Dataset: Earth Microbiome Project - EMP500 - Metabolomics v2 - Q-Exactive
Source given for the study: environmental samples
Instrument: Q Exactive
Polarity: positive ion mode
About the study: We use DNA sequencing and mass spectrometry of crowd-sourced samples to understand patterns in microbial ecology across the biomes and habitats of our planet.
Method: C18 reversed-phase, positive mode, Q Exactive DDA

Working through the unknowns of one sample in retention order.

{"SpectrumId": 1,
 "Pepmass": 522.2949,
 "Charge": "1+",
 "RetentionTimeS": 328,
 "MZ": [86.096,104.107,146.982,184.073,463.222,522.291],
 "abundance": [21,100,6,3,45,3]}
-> Tentatively the lipid LPC O-18:5 (C26H46NO6P, [M+Na]+). This ion alone may not settle the call. (p = 0.65).
Peaks: 522.291: C26H46NNaO6P+ precursor; 463.222: C23H37NaO6P+ (loss of C3H9N); 146.982: C2H5NaO4P+; 104.107: C5H14NO+; 86.096: C5H12N+

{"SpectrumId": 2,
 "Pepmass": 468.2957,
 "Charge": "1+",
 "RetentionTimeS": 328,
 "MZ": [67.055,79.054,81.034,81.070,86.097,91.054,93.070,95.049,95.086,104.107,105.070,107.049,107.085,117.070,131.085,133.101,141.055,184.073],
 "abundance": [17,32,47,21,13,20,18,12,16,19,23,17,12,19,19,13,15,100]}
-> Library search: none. Formula candidates: C25H42NO7+, score 0.87. If C25H42NO7+: fragments: 141.055 C7H9O3+, 133.101 C10H13+, 131.085 C10H11+, 117.070 C9H9+, 107.085 C8H11+, 107.049 C7H7O+, 105.070 C8H9+, 95.086 C7H11+, 95.049 C6H7O+, 93.070 C7H9+, 91.054 C7H7+, 81.070 C6H9+, 81.034 C5H5O+, 79.054 C6H7+, 67.055 C5H7+.

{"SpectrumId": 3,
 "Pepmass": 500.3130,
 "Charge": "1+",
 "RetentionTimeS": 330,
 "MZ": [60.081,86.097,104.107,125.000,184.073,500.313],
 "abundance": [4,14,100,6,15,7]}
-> Ion formula C26H47NO6P+; adduct and structure open. Likely class: Glycerophospholipids. (p = 0.97).
Peaks: 500.313: C26H47NO6P+ precursor; 184.073: C5H15NO4P+; 125.000: C2H6O4P+; 104.107: C5H14NO+; 86.097: C5H12N+

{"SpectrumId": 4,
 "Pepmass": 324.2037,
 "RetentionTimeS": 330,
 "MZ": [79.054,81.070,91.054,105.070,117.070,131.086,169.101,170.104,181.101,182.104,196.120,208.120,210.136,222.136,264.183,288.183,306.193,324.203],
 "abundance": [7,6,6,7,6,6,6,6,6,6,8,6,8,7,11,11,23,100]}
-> Ion formula probably C22H27O2+. The selected precursor is its M+1 isotope peak. (p = 0.64)

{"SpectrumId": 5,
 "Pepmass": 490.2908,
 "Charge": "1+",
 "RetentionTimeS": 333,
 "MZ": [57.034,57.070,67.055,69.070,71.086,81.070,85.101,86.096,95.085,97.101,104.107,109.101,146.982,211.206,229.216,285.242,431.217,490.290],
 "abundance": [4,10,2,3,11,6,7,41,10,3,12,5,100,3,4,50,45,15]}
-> Tentatively the lipid LPC 14:0 (C22H46NO7P, [M+Na]+). (p = 0.67).
Peaks: 490.290: C22H46NNaO7P+ precursor; 431.217: C19H37NaO7P+ (loss of C3H9N); 285.242: C17H33O3+; 146.982: C2H5NaO4P+; 109.101: C8H13+; 104.107: C5H14NO+; 95.085: C7H11+; 86.096: C5H12N+; 85.101: C6H13+; 81.070: C6H9+; 71.086: C5H11+; 57.070: C4H9+; 57.034: C3H5O+

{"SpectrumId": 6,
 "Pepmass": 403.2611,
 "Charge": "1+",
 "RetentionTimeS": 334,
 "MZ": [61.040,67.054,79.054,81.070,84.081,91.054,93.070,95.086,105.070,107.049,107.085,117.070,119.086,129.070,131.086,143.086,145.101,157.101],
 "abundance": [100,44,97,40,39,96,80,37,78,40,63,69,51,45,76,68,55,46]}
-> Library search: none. Formula candidates: C20H39N2O4S+, score 0.16. Low-mass fragments fit 157.101 C12H13+, 145.101 C11H13+, 143.086 C11H11+, 131.086 C10H11+, 129.070 C10H9+, 119.086 C9H11+, 117.070 C9H9+, 107.085 C8H11+, 107.049 C7H7O+, 105.070 C8H9+, 95.086 C7H11+, 93.070 C7H9+, 91.054 C7H7+, 84.081 C5H10N+, 81.070 C6H9+, 79.054 C6H7+, 67.054 C5H7+. Often a marker: 91.054 (benzyl or tropylium), 84.081 (lysine or pipecolate immonium); isomers are possible.

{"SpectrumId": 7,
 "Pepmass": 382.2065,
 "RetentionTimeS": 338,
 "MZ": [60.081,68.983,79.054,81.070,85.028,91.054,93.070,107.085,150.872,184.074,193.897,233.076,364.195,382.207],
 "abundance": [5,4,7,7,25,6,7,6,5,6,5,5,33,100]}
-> Ion formula probably C22H30NaO4+. The selected precursor is its M+1 isotope peak. (p = 0.59)

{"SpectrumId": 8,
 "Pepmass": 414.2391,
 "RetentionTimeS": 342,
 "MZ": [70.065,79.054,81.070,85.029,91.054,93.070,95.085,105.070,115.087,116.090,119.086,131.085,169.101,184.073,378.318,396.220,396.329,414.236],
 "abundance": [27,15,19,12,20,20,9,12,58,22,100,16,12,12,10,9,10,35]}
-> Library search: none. Formula candidates: C23H32N3O4+, score 0.42. Low-mass fragments fit 169.101 C13H13+, 131.085 C10H11+, 119.086 C9H11+, 115.087 C5H11N2O+, 105.070 C8H9+, 95.085 C7H11+, 93.070 C7H9+, 91.054 C7H7+, 85.029 C4H5O2+, 81.070 C6H9+, 79.054 C6H7+, 70.065 C4H8N+. Often a marker: 91.054 (benzyl or tropylium), 70.065 (proline immonium); isomers are possible.

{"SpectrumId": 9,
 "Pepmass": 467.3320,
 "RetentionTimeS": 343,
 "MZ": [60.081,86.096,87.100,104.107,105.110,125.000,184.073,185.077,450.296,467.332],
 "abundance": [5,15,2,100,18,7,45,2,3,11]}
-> Tentatively the lipid LPC O-15:1 (C23H48NO6P, [M+H]+). The selected precursor is its M+1 isotope peak. (p = 0.63)

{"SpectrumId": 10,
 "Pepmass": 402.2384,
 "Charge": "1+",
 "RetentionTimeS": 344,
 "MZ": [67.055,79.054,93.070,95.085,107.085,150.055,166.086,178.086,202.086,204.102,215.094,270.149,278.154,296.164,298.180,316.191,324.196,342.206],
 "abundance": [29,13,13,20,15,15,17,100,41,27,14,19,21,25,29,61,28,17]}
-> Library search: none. Formula candidates: C22H32N3O4+, score 0.73. If right, neutral C22H31N3O4, [M+H]+. If C22H32N3O4+: fragment formulas: 342.206 C21H28NO3+, 324.196 C21H26NO2+, 316.191 C19H26NO3+, 298.180 C19H24NO2+, 296.164 C19H22NO2+, 278.154 C19H20NO+, 270.149 C17H20NO2+, 204.102 C12H14NO2+, 202.086 C12H12NO2+, 178.086 C10H12NO2+, 166.086 C9H12NO2+, 150.055 C8H8NO2+, 107.085 C8H11+, 95.085 C7H11+, 93.070 C7H9+, 79.054 C6H7+, 67.055 C5H7+.

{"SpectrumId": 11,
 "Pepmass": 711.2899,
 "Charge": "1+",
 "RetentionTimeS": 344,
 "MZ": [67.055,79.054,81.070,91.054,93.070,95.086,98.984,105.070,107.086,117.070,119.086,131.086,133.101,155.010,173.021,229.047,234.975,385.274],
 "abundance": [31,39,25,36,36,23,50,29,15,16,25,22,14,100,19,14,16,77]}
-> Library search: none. Formula: undetermined. Low-mass fragments fit 133.101 C10H13+, 131.086 C10H11+, 119.086 C9H11+, 117.070 C9H9+, 107.086 C8H11+, 105.070 C8H9+, 95.086 C7H11+, 93.070 C7H9+, 91.054 C7H7+, 81.070 C6H9+, 79.054 C6H7+, 67.055 C5H7+. Often a marker: 91.054 (benzyl or tropylium); isomers are possible.

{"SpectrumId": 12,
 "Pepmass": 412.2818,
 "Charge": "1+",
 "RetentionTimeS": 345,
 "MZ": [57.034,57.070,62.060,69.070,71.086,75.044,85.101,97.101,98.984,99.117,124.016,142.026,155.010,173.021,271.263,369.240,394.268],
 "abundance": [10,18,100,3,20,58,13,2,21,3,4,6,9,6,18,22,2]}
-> Likely the lipid LPE O-14:0 (C19H42NO6P, [M+H]+). (p = 0.76).
Peaks: 369.240: C17H38O6P+ (loss of C2H5N); 271.263: C17H35O2+; 173.021: C3H10O6P+; 155.010: C3H8O5P+; 142.026: C2H9NO4P+; 124.016: C2H7NO3P+; 98.984: H4O4P+; 85.101: C6H13+; 75.044: C3H7O2+; 71.086: C5H11+; 62.060: C2H8NO+; 57.070: C4H9+; 57.034: C3H5O+

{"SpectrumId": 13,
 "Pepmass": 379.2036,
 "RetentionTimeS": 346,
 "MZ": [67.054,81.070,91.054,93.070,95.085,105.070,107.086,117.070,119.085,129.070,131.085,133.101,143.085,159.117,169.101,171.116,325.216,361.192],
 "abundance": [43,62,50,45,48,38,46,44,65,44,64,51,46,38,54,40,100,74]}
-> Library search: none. Formula candidates: C22H32ClO3+, score 0.38. Mass differences fit H2O to 361.192. Low-mass fragments fit 171.116 C13H15+, 169.101 C13H13+, 159.117 C12H15+, 143.085 C11H11+, 133.101 C10H13+, 131.085 C10H11+, 129.070 C10H9+, 119.085 C9H11+, 117.070 C9H9+, 107.086 C8H11+, 105.070 C8H9+, 95.085 C7H11+, 93.070 C7H9+, 91.054 C7H7+, 81.070 C6H9+, 67.054 C5H7+. Often a marker: 91.054 (benzyl or tropylium); isomers are possible.

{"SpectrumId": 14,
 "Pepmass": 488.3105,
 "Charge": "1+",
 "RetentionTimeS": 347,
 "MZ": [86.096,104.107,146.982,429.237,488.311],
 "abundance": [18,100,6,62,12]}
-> Ion C23H48NNaO6P+, likely [M+Na]+ of C23H48NO6P; structure open. Likely class: Glycerophospholipids. (p = 0.97).
Peaks: 488.311: C23H48NNaO6P+ precursor; 429.237: C20H39NaO6P+ (loss of C3H9N); 146.982: C2H5NaO4P+; 104.107: C5H14NO+; 86.096: C5H12N+

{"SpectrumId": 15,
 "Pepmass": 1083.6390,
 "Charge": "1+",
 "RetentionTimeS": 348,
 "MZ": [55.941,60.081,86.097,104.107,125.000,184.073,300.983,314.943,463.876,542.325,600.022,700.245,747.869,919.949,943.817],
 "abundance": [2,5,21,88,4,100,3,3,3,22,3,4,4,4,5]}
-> Ion formula probably C56H97N2O14P2+. (p = 0.77).
Peaks: 184.073: C5H15NO4P+; 125.000: C2H6O4P+; 104.107: C5H14NO+; 86.097: C5H12N+; 60.081: C3H10N+

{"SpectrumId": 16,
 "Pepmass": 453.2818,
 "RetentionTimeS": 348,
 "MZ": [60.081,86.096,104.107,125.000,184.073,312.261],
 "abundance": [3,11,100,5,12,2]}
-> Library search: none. Formula: undetermined. Low-mass fragments fit 104.107 C5H14NO+, 86.096 C5H12N+. Often a marker: 104.107 (choline); isomers are possible.

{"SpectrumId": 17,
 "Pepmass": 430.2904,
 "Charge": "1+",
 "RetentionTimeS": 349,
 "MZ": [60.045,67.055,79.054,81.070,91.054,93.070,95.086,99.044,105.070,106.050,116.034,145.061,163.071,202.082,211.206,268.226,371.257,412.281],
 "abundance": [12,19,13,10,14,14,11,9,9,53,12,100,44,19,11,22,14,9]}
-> Ion formula probably C21H40N3O6+. (p = 0.53).
Peaks: 412.281: C21H38N3O5+ (loss of H2O); 268.226: C16H30NO2+; 211.206: C14H27O+; 202.082: C7H12N3O4+; 163.071: C5H11N2O4+; 145.061: C5H9N2O3+; 116.034: C4H6NO3+; 106.050: C3H8NO3+; 105.070: C8H9+; 99.044: C5H7O2+; 95.086: C7H11+; 93.070: C7H9+; 91.054: C7H7+; 81.070: C6H9+; 79.054: C6H7+; 67.055: C5H7+; 60.045: C2H6NO+

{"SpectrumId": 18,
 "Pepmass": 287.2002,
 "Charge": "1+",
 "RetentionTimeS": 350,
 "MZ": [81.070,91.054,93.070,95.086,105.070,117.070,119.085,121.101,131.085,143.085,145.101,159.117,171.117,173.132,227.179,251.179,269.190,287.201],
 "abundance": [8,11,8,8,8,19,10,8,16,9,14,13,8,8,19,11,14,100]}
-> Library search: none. Formula: undetermined. Mass differences fit H2O to 269.190, 2 H2O to 251.179, C2H4O2 to 227.179. Low-mass fragments fit 173.132 C13H17+, 171.117 C13H15+, 159.117 C12H15+, 145.101 C11H13+, 143.085 C11H11+, 131.085 C10H11+, 121.101 C9H13+, 119.085 C9H11+, 117.070 C9H9+, 105.070 C8H9+, 95.086 C7H11+, 93.070 C7H9+, 91.054 C7H7+, 81.070 C6H9+. Often a marker: 91.054 (benzyl or tropylium); isomers are possible.

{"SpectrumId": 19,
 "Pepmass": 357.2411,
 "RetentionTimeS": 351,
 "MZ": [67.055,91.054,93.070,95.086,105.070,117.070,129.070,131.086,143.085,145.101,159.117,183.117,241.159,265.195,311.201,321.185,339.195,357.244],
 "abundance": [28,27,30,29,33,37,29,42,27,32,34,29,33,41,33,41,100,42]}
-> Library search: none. Formula: undetermined. Low-mass fragments fit 159.117 C12H15+, 145.101 C11H13+, 143.085 C11H11+, 131.086 C10H11+, 129.070 C10H9+, 117.070 C9H9+, 105.070 C8H9+, 95.086 C7H11+, 93.070 C7H9+, 91.054 C7H7+, 67.055 C5H7+. Often a marker: 91.054 (benzyl or tropylium); isomers are possible.

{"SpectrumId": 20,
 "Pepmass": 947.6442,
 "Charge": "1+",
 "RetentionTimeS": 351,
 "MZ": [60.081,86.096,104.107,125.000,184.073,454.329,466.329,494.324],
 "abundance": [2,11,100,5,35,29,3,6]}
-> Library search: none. Formula: undetermined. Low-mass fragments fit 104.107 C5H14NO+, 86.096 C5H12N+. Often a marker: 104.107 (choline); isomers are possible.

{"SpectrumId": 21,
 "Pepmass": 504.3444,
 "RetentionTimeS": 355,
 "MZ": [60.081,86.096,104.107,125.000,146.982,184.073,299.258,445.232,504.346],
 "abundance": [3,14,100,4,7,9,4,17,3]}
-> Ion C26H51NO6P+, likely [M+H]+ of C26H50NO6P; structure open. Likely class: Glycerophospholipids. (p = 0.90).
Peaks: 504.346: C26H51NO6P+ precursor; 299.258: C18H35O3+; 184.073: C5H15NO4P+; 104.107: C5H14NO+; 86.096: C5H12N+

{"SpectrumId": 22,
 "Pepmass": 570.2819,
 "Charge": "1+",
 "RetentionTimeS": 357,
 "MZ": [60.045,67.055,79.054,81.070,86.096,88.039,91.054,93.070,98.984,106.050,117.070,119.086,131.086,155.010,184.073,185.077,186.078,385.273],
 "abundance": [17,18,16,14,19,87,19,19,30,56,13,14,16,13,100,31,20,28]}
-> Tentatively the lipid LPS 22:6 (C28H44NO9P, [M+H]+). (p = 0.62).
Peaks: 385.273: C25H37O3+; 184.073: C5H15NO4P+; 155.010: C3H8O5P+; 131.086: C10H11+; 119.086: C9H11+; 117.070: C9H9+; 106.050: C3H8NO3+; 98.984: H4O4P+; 93.070: C7H9+; 91.054: C7H7+; 88.039: C3H6NO2+; 86.096: C5H12N+; 81.070: C6H9+; 79.054: C6H7+; 67.055: C5H7+; 60.045: C2H6NO+

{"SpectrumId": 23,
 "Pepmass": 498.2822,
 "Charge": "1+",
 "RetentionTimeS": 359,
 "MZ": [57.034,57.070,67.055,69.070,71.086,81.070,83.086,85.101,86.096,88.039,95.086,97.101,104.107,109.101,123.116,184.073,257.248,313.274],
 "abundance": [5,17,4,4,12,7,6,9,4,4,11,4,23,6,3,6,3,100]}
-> Likely the lipid LPS 16:0 (C22H44NO9P, [M+H]+). (p = 0.73).
Peaks: 313.274: C19H37O3+; 184.073: C5H15NO4P+; 109.101: C8H13+; 104.107: C5H14NO+; 95.086: C7H11+; 88.039: C3H6NO2+; 85.101: C6H13+; 83.086: C6H11+; 81.070: C6H9+; 71.086: C5H11+; 67.055: C5H7+; 57.070: C4H9+; 57.034: C3H5O+

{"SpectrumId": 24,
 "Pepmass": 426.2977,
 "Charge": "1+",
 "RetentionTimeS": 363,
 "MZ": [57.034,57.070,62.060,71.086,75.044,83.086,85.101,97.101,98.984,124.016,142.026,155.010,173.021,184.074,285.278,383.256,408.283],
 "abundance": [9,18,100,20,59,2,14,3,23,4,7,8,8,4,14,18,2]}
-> Likely the lipid LPE O-15:0 (C20H44NO6P, [M+H]+). (p = 0.73).
Peaks: 383.256: C18H40O6P+ (loss of C2H5N); 285.278: C18H37O2+; 173.021: C3H10O6P+; 155.010: C3H8O5P+; 142.026: C2H9NO4P+; 98.984: H4O4P+; 85.101: C6H13+; 75.044: C3H7O2+; 71.086: C5H11+; 62.060: C2H8NO+; 57.070: C4H9+; 57.034: C3H5O+

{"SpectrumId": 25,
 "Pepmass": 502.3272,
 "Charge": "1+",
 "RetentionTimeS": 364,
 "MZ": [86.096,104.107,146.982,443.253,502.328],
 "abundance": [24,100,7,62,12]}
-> Ion C24H50NNaO6P+, likely [M+Na]+ of C24H50NO6P; structure open. Likely class: Glycerophospholipids. (p = 1.00).
Peaks: 502.328: C24H50NNaO6P+ precursor; 443.253: C21H41NaO6P+ (loss of C3H9N); 146.982: C2H5NaO4P+; 104.107: C5H14NO+; 86.096: C5H12N+
